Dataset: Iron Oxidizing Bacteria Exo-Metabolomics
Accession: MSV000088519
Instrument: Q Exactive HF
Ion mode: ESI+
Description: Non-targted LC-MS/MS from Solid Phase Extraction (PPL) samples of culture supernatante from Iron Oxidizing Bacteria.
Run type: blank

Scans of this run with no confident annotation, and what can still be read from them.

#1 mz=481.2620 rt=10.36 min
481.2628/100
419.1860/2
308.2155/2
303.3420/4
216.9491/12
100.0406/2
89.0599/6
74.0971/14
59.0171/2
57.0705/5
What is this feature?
Small ions: 89.0599 C4H9O2+, 74.0971 C4H12N+, 57.0705 C4H9+. Possible markers: 89.0599 (polyethylene glycol unit).

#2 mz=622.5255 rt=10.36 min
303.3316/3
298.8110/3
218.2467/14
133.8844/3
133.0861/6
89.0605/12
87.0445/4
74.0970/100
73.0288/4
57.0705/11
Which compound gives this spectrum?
Small ions: 133.0861 C6H13O3+, 89.0605 C4H9O2+, 74.0970 C4H12N+, 57.0705 C4H9+. Candidate ion formulas, none certain: C34H72NO8+ (58% of fragment height).

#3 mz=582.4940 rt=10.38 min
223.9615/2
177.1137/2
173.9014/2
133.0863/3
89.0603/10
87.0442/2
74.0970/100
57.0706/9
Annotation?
Tentative composition C31H68NO8+. (p = 0.66)

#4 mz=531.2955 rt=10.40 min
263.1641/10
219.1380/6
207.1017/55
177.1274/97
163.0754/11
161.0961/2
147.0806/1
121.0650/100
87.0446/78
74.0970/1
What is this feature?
Likely Cc1cc(CCC(=O)OCCOCCOCCOC(=O)CCc2cc(C)c(O)c(C(C)(C)C)c2)ccc1O (C30H42O8, [M+H]+). Likely class: Benzene and substituted derivatives. (p = 0.72).
Possible structures for C30H42O8 [M+H]+ (probability): Cc1cc(CCC(=O)OCCOCCOCCOC(=O)CCc2cc(C)c(O)c(C(C)(C)C)c2)ccc1O (0.72) | something else (0.28)

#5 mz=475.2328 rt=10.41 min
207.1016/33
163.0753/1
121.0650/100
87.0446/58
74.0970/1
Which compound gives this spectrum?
Tentative composition C26H35O8+. (p = 0.65).
Possible structures for C26H34O8 [M+H]+ (probability): Cc1cc(CCC(=O)OCCOCCOCCOC(=O)CCc2ccc(O)c(C)c2)ccc1O (0.23) | COc1ccc(CCC(=O)OCCOCCOCCOC(=O)CCc2ccc(OC)cc2)cc1 (in silico) (0.05) | something else (0.72)

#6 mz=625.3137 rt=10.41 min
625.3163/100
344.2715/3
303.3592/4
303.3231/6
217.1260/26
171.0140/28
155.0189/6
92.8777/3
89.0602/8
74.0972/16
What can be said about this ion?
Ion formula C34H50KO8+; adduct and structure open. Another ion of the same compound would help confirm this.

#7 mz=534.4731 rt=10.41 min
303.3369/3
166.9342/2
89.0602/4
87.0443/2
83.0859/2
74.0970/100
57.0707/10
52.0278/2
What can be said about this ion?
Small ions: 74.0970 C4H12N+. Candidate ion formulas, none certain: C30H64NO6+ (66% of fragment height).

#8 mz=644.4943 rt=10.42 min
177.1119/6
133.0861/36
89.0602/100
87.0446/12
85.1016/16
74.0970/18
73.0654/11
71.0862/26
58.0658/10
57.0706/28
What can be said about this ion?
Tentatively CCCCCCCCCCCCOCCOCCOCCOCCOCCOCCOCCOCCOCCOCCO or a related isomer (C32H66O11, [M+NH4]+). Likely class: Organooxygen compounds. (p = 0.52).
Possible structures for C32H66O11 [M+NH4]+ (probability): CCCCCCCCCCCCOCCOCCOCCOCCOCCOCCOCCOCCOCCOCCO (0.52) | something else (0.48)

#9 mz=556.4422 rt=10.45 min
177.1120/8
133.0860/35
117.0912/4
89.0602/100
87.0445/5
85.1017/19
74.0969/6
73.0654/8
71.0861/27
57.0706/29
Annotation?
Likely Octaethylene glycol monododecyl ether, CCCCCCCCCCCCOCCOCCOCCOCCOCCOCCOCCOCCO or a close isomer (C28H58O9, [M+NH4]+). Likely class: Organooxygen compounds. (p = 0.74).
Possible structures for C28H58O9 [M+NH4]+ (probability): Octaethylene glycol monododecyl ether, CCCCCCCCCCCCOCCOCCOCCOCCOCCOCCOCCOCCO (0.74) | something else (0.26)

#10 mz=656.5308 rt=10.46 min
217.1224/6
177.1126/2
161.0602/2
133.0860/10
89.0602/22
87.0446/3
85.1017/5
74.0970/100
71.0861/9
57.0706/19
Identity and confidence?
Tentative composition C34H74NO10+. This spectrum alone may not be enough to confirm it. (p = 0.61)

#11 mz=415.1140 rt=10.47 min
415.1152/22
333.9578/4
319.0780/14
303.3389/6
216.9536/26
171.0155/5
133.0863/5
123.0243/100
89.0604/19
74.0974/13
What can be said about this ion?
Ion C26H17F2O3+, likely [M+H]+ of C26H16F2O3; structure open. Likely class: Benzene and substituted derivatives. (p = 0.90).
Possible structures for C26H16F2O3 [M+H]+ (probability): O=C(c1ccc(F)cc1)c1ccc(Oc2ccc(C(=O)c3ccc(F)cc3)cc2)cc1 (0.30) | O=C(c1ccc(Oc2ccc(C(=O)c3ccccc3F)cc2)cc1)c1ccccc1F (0.05) | O=C(c1ccc(Oc2ccc(C(=O)c3cccc(F)c3)cc2)cc1)c1cccc(F)c1 (0.05) | O=C(c1ccc(F)cc1)c1ccccc1Oc1ccccc1C(=O)c1ccc(F)cc1 (0.05) | O=C(c1ccccc1F)c1ccccc1Oc1ccccc1C(=O)c1ccccc1F (0.05) | something else (0.50)

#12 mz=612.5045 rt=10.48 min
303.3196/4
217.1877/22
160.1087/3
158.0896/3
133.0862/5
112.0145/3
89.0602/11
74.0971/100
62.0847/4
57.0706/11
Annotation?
Tentative composition C32H70NO9+. This spectrum alone may not be enough to confirm it. (p = 0.83)

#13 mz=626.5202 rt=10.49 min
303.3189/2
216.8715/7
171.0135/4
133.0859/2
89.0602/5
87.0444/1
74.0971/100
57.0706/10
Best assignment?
Small ions: 89.0602 C4H9O2+, 74.0971 C4H12N+, 57.0706 C4H9+.

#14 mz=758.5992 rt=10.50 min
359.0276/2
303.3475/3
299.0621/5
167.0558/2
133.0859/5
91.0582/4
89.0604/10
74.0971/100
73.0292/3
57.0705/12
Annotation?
Small ions: 133.0859 C6H13O3+, 89.0604 C4H9O2+, 74.0971 C4H12N+, 57.0705 C4H9+.

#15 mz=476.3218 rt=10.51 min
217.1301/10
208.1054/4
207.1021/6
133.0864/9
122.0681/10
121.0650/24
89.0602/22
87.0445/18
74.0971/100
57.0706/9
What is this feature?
Small ions: 133.0864 C6H13O3+, 121.0650 C8H9O+, 89.0602 C4H9O2+, 87.0445 C4H7O2+, 74.0971 C4H12N+, 57.0706 C4H9+. Possible markers: 89.0602 (polyethylene glycol unit).

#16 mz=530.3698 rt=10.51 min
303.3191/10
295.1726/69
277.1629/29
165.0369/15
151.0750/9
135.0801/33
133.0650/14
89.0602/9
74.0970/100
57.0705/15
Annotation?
Small ions: 89.0602 C4H9O2+, 74.0970 C4H12N+, 57.0705 C4H9+.

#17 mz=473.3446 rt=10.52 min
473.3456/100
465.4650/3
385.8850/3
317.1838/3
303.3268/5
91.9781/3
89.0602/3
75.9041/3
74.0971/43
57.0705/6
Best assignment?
Tentative composition C24H50NaO7+. Another ion of the same compound would help confirm this.

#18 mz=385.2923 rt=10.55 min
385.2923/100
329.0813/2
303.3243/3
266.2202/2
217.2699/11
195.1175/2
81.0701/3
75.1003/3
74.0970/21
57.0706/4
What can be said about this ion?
Ion formula C20H42NaO5+; adduct and structure open. Another ion of the same compound would help confirm this.

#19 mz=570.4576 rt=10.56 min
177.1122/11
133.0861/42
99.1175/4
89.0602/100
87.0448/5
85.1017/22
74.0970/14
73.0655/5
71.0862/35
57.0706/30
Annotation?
Tentatively CCCCCCCCCCCCCOCCOCCOCCOCCOCCOCCOCCOCCO or a related isomer (C29H60O9, [M+NH4]+). Likely class: Organooxygen compounds. (p = 0.52).
Possible structures for C29H60O9 [M+NH4]+ (probability): CCCCCCCCCCCCCOCCOCCOCCOCCOCCOCCOCCOCCO (0.41) | CC(C)CCCCCCCCCCOCCOCCOCCOCCOCCOCCOCCOCCO (0.10) | something else (0.49)

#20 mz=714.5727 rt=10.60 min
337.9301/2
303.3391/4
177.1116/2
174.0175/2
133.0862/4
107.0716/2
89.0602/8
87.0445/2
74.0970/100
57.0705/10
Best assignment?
Small ions: 89.0602 C4H9O2+, 74.0970 C4H12N+, 57.0705 C4H9+.

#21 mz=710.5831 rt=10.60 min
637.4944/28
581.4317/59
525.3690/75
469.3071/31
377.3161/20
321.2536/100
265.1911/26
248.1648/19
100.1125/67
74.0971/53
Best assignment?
Small ions: 100.1125 C6H14N+, 74.0971 C4H12N+.

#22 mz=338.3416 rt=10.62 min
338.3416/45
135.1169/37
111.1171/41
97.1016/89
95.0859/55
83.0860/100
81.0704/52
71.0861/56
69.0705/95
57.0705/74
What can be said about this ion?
Ion C22H44NO+, likely [M+H]+ of C22H43NO; structure open. Likely class: Fatty Acyls. (p = 0.94)

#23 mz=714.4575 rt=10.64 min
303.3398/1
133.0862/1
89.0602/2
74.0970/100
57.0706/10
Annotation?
Small ions: 74.0970 C4H12N+, 57.0706 C4H9+. Candidate ion formulas, none certain: C41H64NO9+ (93% of fragment height). The first would be C41H63NO9 as [M+H]+.

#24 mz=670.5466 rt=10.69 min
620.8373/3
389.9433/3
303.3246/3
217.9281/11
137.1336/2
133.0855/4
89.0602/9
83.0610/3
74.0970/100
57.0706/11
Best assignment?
Small ions: 89.0602 C4H9O2+, 74.0970 C4H12N+, 57.0706 C4H9+.

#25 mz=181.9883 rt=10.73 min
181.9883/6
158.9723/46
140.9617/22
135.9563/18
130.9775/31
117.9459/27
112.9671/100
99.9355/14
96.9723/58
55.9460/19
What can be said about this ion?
Reads as inorganic or metal-containing ion. (p = 0.80)

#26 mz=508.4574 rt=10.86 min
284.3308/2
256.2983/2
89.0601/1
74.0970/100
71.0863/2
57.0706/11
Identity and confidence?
Small ions: 74.0970 C4H12N+, 57.0706 C4H9+.

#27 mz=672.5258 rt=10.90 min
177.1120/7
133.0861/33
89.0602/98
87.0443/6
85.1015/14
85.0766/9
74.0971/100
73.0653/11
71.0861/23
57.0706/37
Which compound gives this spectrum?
Tentative composition C34H74NO11+. Likely class: Organooxygen compounds. (p = 0.87)

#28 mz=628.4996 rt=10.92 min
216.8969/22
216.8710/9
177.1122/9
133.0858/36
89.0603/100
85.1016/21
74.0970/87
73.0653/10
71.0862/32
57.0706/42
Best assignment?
Tentative composition C32H70NO10+. Likely class: Organooxygen compounds. (p = 0.88)

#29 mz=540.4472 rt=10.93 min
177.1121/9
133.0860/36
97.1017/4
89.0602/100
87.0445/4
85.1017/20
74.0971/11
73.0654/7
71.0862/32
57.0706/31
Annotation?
Tentatively CCCCCCCCCCCCCCOCCOCCOCCOCCOCCOCCOCCO or a related isomer (C28H58O8, [M+NH4]+). Likely class: Organooxygen compounds. (p = 0.61).
Possible structures for C28H58O8 [M+NH4]+ (probability): CCCCCCCCCCCCCCOCCOCCOCCOCCOCCOCCOCCO (0.61) | something else (0.39)

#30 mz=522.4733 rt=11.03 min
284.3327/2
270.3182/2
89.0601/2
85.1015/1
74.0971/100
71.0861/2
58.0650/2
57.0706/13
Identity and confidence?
Small ions: 74.0971 C4H12N+, 57.0706 C4H9+.

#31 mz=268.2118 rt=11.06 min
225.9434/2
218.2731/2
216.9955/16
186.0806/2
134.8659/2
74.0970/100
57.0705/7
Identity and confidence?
Small ions: 74.0970 C4H12N+, 57.0705 C4H9+.

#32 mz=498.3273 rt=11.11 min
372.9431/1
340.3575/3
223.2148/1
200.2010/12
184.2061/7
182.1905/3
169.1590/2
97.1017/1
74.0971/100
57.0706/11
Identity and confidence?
Small ions: 74.0971 C4H12N+, 57.0706 C4H9+. Candidate ion formulas, none certain: C23H48NO10+ (92% of fragment height).

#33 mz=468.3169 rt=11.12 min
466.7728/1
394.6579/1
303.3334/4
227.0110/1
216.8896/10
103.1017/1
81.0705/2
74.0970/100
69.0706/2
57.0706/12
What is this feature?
Small ions: 74.0970 C4H12N+, 57.0706 C4H9+. Candidate ion formulas, none certain: C22H46NO9+ (62% of fragment height).

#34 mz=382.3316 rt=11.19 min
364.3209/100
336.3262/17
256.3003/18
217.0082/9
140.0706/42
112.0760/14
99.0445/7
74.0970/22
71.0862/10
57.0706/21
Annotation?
Losses from the precursor: CH2O2 to 336.3262. Ion C23H44NO3+, likely [M+H]+ of C23H43NO3; structure open. (p = 0.88)
